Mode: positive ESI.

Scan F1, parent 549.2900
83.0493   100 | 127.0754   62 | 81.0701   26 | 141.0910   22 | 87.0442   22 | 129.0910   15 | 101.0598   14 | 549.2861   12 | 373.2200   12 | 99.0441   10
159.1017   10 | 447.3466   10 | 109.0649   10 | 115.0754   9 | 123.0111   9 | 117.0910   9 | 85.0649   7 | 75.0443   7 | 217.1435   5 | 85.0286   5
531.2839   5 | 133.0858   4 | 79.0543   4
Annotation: Fragments with one fitting formula: 159.1017 C8H15O3+, 141.0910 C8H13O2+, 129.0910 C7H13O2+, 127.0754 C7H11O2+, 117.0910 C6H13O2+, 115.0754 C6H11O2+, 109.0649 C7H9O+, 101.0598 C5H9O2+, 99.0441 C5H7O2+, 87.0442 C4H7O2+, 85.0649 C5H9O+, 83.0493 C5H7O+, 81.0701 C6H9+, 75.0443 C3H7O2+. RT = 5.1 min

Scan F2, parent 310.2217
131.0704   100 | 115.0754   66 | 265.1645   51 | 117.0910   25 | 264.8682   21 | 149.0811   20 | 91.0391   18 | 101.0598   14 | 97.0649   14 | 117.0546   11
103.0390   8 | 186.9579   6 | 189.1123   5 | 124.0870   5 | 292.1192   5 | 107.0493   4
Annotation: Fragments with one fitting formula: 117.0910 C6H13O2+, 103.0390 C4H7O3+, 101.0598 C5H9O2+, 97.0649 C6H9O+, 91.0391 C3H7O3+. RT = 5.1 min

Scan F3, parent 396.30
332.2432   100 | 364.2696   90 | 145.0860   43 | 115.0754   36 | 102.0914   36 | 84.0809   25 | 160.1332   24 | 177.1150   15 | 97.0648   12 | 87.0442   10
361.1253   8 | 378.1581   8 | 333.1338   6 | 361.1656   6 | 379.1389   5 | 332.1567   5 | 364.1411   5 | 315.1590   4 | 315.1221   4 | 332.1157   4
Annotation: Fragments with one fitting formula: 145.0860 C7H13O3+, 115.0754 C6H11O2+, 102.0914 C5H12NO+, 97.0648 C6H9O+, 87.0442 C4H7O2+, 84.0809 C5H10N+. Commonly read as 84.0809 (lysine or pipecolate immonium), though other structures fit. RT = 5.1 min

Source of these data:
Source given for the study: environmental samples
Acquired on: Q Exactive
Preparation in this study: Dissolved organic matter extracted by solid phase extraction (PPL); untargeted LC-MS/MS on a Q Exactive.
Run details: extract: solid phase extraction PPL; setting: coral reef incubation experiment; material: coral reef dissolved organic matter (PPL extract)
Title: Coral reef DOM - REACTOME Hawaii 2017
